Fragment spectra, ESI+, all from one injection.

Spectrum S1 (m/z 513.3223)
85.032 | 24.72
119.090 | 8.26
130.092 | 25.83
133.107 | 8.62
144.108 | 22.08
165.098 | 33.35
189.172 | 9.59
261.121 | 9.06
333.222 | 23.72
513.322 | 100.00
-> Not annotated. It comes off at 4.6 min.

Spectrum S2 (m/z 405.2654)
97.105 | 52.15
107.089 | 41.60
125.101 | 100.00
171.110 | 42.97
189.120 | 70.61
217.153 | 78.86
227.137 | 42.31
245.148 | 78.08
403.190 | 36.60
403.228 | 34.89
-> Tentative composition C24H37O5+. A better scan would help confirm this. Much of the strong signal is not assigned to this ion. It comes off at 4.6 min.

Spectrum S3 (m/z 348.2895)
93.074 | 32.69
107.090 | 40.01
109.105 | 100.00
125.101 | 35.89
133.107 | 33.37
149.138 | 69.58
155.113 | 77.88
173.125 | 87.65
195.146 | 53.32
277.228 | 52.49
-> No confident match or formula. It comes off at 4.6 min.

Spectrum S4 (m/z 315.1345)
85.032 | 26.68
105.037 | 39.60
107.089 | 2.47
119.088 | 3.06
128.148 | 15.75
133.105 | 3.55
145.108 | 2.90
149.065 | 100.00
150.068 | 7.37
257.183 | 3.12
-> Tentative composition C17H19N2O4+. The call may need more than this one scan. Much of the strong signal is not assigned to this ion. It comes off at 4.7 min.

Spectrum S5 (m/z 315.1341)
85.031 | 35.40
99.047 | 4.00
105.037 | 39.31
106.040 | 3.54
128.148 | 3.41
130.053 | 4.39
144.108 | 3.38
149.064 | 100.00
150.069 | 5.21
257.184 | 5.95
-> Tentative composition C17H19N2O4+. The call may need more than this one scan. Much of the strong signal is not assigned to this ion. It comes off at 4.8 min.

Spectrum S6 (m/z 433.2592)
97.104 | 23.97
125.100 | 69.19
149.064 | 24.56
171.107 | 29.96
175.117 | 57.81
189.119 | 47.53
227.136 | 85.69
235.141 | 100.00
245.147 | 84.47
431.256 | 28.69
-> Unknown. It comes off at 4.8 min.

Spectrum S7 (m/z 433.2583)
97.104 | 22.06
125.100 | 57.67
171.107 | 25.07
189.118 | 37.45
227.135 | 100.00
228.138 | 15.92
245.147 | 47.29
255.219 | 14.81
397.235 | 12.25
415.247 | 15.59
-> Neutral losses: H2O to 415.247, 2 H2O to 397.235. It comes off at 4.8 min.

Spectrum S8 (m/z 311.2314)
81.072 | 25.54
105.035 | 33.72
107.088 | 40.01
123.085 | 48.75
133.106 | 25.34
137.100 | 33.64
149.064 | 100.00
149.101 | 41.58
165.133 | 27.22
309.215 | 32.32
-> No confident match or formula. It comes off at 4.9 min.

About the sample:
Organism or sample type: Homo sapiens
MS platform: impact
Study design: Fecal metabolomics of children and adolescents with type 1 diabetes compared with healthy controls. Stool extracts were analysed by untargeted LC-MS/MS, with solvent, resuspension and no-injection blanks and standard mixes as controls.
Extract: methanol-water (1:1)
Material: feces
Method: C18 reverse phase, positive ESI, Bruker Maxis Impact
Clinical group: type 1 diabetes
Dataset: SEED Grants - - Fecal
